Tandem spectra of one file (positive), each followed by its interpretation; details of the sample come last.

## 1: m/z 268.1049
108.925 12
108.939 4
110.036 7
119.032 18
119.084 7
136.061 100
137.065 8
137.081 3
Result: [M+H]+ of C10H13N5O4, probably Adenosine, Nc1ncnc2c1ncn2C1OC(CO)C(O)C1O. Observed at 26 s.
Possible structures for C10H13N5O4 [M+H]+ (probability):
74% Adenosine, Nc1ncnc2c1ncn2C1OC(CO)C(O)C1O
26% not listed

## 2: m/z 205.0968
103.054 23 C8H7+
114.055 33 C5H8NO2+ (loss of C6H5N)
115.052 32
115.062 18
117.069 31 C9H9+ (loss of C2H4N2O2)
117.080 23
118.066 77 C8H8N+ (loss of C3H5NO2)
120.080 67 C8H10N+ (loss of C3H3NO2)
132.077 47
132.089 17
142.066 43
143.073 55 C10H9N+•
146.061 100 C9H8NO+ (loss of C2H5NO)
160.074 34 C10H10NO+ (loss of CH3NO)
Result: Likely Tryptophan, NC(Cc1c[nH]c2ccccc12)C(=O)O or a close isomer (C11H12N2O2, [M+H]+). Observed at 85 s.
Possible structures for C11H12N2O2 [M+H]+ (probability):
43% Tryptophan, NC(Cc1c[nH]c2ccccc12)C(=O)O
4% Isotryptophan, NC(Cc1cc2ccccc2[nH]1)C(=O)O
53% not listed

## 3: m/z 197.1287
112.027 27 C4H4N2O2+•
123.502 5
135.089 44
153.066 100 C7H9N2O2+ (loss of C3H8)
Result: C10H17N2O2+; most likely C10H16N2O2 as [M+H]+. No structure assigned. Observed at 87 s.

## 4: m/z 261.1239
107.048 49 C7H7O+
108.049 5
113.070 11 C5H9N2O+
113.083 4
115.085 10 C5H11N2O+
119.047 6
136.076 100 C8H10NO+
137.046 5
137.069 18
137.086 5
141.100 36
147.042 13
154.076 11
155.080 22
Result: Likely cyclo(tyrosyl-prolyl), O=C1NC(Cc2ccc(O)cc2)C(=O)N2CCCC12 or a close isomer (C14H16N2O3, [M+H]+). Likely class: Carboxylic acids and derivatives. A better scan would help confirm this. Observed at 90 s.
Possible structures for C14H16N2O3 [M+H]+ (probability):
85% cyclo(tyrosyl-prolyl), O=C1NC(Cc2ccc(O)cc2)C(=O)N2CCCC12
15% not listed

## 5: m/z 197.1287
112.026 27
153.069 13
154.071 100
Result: C10H17N2O2+; most likely C10H16N2O2 as [M+H]+. No structure assigned. Some main peaks are unassigned, so the spectrum may be mixed. Observed at 91 s.

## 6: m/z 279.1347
147.091 100 C9H11N2+ (*n1cnc2cc(C)c(C)cc21)
147.129 4
147.189 5
148.090 11
279.135 36 precursor
Result: [M+H]+ of C14H18N2O4, probably alpha-ribazole, Cc1cc2ncn(C3OC(CO)C(O)C3O)c2cc1C. Likely class: Nucleoside and nucleotide analogues. Observed at 95 s.
Possible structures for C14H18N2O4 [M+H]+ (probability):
80% alpha-ribazole, Cc1cc2ncn(C3OC(CO)C(O)C3O)c2cc1C
20% not listed

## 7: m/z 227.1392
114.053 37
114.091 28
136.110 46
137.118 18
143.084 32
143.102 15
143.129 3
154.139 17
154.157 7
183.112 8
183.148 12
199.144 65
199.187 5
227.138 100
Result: The ion is C11H19N2O3+. A better scan would help confirm this. Observed at 97 s.

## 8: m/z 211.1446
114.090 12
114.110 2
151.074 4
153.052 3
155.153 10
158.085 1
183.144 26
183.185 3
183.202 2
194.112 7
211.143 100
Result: The ion is C11H19N2O2+. Observed at 100 s.

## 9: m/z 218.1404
116.925 2
133.050 3 C6H5N4+ (loss of C5H11N)
150.078 81 C6H8N5+ (loss of C5H8)
150.130 3
150.195 7
150.915 2
162.080 64
162.132 2
169.055 16
169.079 3
176.091 4
218.140 100 precursor
Result: C11H16N5+; most likely C11H15N5 as [M+H]+. No structure assigned. A better scan would help confirm this. Observed at 118 s.
Possible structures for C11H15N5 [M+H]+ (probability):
34% 9-methyl-N-(3-methylbut-2-enyl)purin-6-amine, CC(C)=CCNc1ncnc2c1ncn2C
16% CC(C)=CCNc1ncnc2c1cnn2C
3% N-methyl-N-(3-methylbut-2-enyl)-7H-purin-6-amine, CC(C)=CCN(C)c1ncnc2nc[nH]c12
3% 7-methyl-N-(3-methylbut-2-enyl)purin-6-amine, CC(C)=CCNc1ncnc2ncn(C)c12
44% not listed

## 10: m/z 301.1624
110.053 29
110.077 4
113.037 43
113.060 5 C6H9O2+
113.078 4
163.071 83 C5H11N2O4+
177.087 100 C6H13N2O4+
Result: C11H21N6O4+; most likely C11H20N6O4 as [M+H]+. No structure assigned. A better scan would help confirm this. Observed at 126 s.

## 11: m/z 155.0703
105.035 3
109.066 14
109.082 3
110.073 27
127.076 12 C7H11O2+ (loss of CO)
127.101 2
137.059 6 C8H9O2+ (loss of H2O)
140.047 12 C7H8O3+•
155.069 100 precursor
Result: C8H11O3+; most likely C8H10O3 as [M+H]+. No structure assigned. Observed at 131 s.
Possible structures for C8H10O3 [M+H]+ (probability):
12% Nemanifuranone A, CC=CC1=C(C)C(=O)C(O)O1
5% Nemanilactone A, CC=CC1=C(C)C(O)C(=O)O1
83% not listed

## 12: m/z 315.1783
101.994 4
107.033 33 C3H7O4+
109.052 66 C6H7NO+•
109.068 29
109.088 6
109.103 5
147.013 8
163.070 100 C5H11N2O4+
163.127 4
164.080 18
229.099 10
Result: Ion formula probably C12H23N6O4+. Another ion of the same compound would help confirm this. Observed at 141 s.

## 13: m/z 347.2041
163.038 3
163.072 41 C6H7N6+
177.090 2
207.096 4 C7H15N2O5+
209.113 7 C7H17N2O5+
239.126 100 C11H17N3O3+•
240.125 4
283.150 2
284.143 2
285.139 3
315.175 20 C12H23N6O4+ (loss of CH4O)
Result: Tentatively COCNc1nc(N(COC)COC)nc(N(COC)COC)n1 (C13H26N6O5, [M+H]+). Likely class: Triazines. Observed at 143 s.
Possible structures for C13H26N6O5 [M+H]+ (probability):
68% COCNc1nc(N(COC)COC)nc(N(COC)COC)n1
32% not listed

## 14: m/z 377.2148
163.070 12 C5H11N2O4+
164.079 20
177.091 11
200.065 13
207.099 49 C8H11N6O+
239.123 100 C8H19N2O6+
254.141 33
269.137 38 C12H19N3O4+•
270.143 10
283.150 40 C11H19N6O3+ (loss of C3H10O3)
285.161 16
315.174 94
316.175 14 C13H24N4O5+•
345.188 28 C13H25N6O5+ (loss of CH4O)
Result: Tentatively COCN(CO)c1nc(N(COC)COC)nc(N(COC)COC)n1 (C14H28N6O6, [M+H]+). Observed at 151 s.
Possible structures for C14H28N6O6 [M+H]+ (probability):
51% COCN(CO)c1nc(N(COC)COC)nc(N(COC)COC)n1
4% COCN(COC)c1nc(N(COC)COC)nc(N(COC)OC)n1
45% not listed

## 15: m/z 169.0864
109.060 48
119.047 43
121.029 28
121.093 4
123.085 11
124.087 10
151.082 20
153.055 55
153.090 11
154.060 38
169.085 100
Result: The ion is C9H13O3+. A better scan would help confirm this. Observed at 156 s.

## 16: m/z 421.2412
177.052 2
177.088 98
177.144 2
207.099 100 C8H11N6O+
207.166 2
208.098 10 C14H12N2+•
253.141 6
283.153 27
329.193 15 C13H25N6O4+ (loss of C3H8O3)
Result: [M+H]+ of C16H32N6O7, probably COCOCN(COC)c1nc(N(COC)COC)nc(N(COC)COC)n1. Likely class: Organonitrogen compounds. Observed at 173 s.
Possible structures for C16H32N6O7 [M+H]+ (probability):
76% COCOCN(COC)c1nc(N(COC)COC)nc(N(COC)COC)n1
24% not listed

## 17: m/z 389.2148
177.087 20
205.876 3
207.098 100
207.150 4 C12H19N2O+
208.105 5
208.229 2
282.901 3
283.103 6
283.153 58
283.192 10
283.344 2
284.157 10
329.188 8
360.199 4
Result: C15H29N6O6+; most likely C15H28N6O6 as [M+H]+. No structure assigned. Observed at 175 s.
Possible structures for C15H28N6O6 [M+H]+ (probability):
9% COCN(COC)c1nc(N(COC)COC)nc(N2COC(C)OC2)n1
6% COCN(CC=O)c1nc(N(COC)COC)nc(N(COC)COC)n1
85% not listed

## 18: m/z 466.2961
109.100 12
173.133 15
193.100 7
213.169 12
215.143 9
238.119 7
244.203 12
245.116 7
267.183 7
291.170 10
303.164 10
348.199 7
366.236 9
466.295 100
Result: Low-mass fragments fit 173.133 C13H17+. No formula scored well. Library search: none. Observed at 183 s.

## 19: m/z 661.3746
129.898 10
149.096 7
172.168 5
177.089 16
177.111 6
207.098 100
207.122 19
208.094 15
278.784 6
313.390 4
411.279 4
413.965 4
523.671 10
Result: Ion formula probably C40H53O8+. A better scan would help confirm this. Some main peaks are unassigned, so the spectrum may be mixed. Observed at 215 s.

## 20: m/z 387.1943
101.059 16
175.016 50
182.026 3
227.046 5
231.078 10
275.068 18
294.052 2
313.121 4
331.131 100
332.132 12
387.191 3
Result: Losses from the precursor: C4H8 to 331.131. Formula candidates: C19H32O6P+ (score 0.47, explains 71%). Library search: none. Observed at 217 s.

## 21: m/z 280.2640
121.101 33 C9H13+
127.106 19
136.122 19
137.087 55
151.144 16
165.164 27 C12H21+
175.148 20
198.179 15
207.174 29 C14H23O+ (loss of C4H11N)
245.226 54 C18H29+ (loss of H2O + NH3)
246.226 18
263.236 100 C18H31O+ (loss of NH3)
264.237 44
280.268 38
Result: Tentatively the lipid FA 18:2 amide (C18H33NO, [M+H]+). Observed at 297 s.

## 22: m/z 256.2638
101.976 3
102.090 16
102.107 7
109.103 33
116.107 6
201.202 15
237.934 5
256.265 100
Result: C16H34NO+; most likely C16H33NO as [M+H]+. No structure assigned. Observed at 310 s.

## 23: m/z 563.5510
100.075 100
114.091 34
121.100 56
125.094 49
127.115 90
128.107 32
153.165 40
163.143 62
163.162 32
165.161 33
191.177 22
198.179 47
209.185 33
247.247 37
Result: The ion is C36H71N2O2+. A better scan would help confirm this. Some main peaks are unassigned, so the spectrum may be mixed. Observed at 315 s.

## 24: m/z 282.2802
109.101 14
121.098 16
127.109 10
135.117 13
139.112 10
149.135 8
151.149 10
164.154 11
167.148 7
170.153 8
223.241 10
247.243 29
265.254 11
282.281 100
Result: C18H36NO+; most likely C18H35NO as [M+H]+. No structure assigned. Observed at 316 s.

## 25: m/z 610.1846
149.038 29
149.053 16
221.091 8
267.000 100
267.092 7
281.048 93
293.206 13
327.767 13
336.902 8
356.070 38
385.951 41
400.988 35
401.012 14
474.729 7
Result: Likely siloxane background ion. A better scan would help confirm this. Observed at 327 s.

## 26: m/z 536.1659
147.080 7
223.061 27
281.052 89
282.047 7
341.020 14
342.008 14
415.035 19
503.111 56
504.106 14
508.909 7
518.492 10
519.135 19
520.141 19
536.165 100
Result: Likely siloxane background ion. Observed at 350 s.

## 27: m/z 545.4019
177.087 100
186.237 11
207.097 59 C7H15N2O5+
207.136 6
223.151 35 C6H19N6O3+
283.153 92
283.187 27
283.217 6 C19H27N2+
284.143 12 C21H18N+
327.213 4
437.284 16 C23H39N3O5+•
437.316 20
484.018 7
542.332 6
Result: C26H53N6O6+; most likely C26H52N6O6 as [M+H]+. No structure assigned. Observed at 351 s.
Possible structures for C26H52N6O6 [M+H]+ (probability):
22% CCCCCCCCCCCCOCN(COC)c1nc(N(COC)COC)nc(N(COC)COC)n1 (in silico)
78% not listed

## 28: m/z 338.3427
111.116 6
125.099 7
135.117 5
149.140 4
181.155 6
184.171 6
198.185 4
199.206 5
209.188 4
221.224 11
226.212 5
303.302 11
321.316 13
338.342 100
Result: C22H44NO+; most likely C22H43NO as [M+H]+. No structure assigned. Observed at 368 s.

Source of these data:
Sample origin: Salinispora goodfellowii
Acquired on: 6520 Quadrupole Time-of-Flight LC/MS
Time: day 12
Medium: A1 medium
Setting: isolation site: Madeira Islands
Strain: CNY_666
Extract: ethyl acetate
Data set: Salinispora chemotyping project
Tags: salinispora
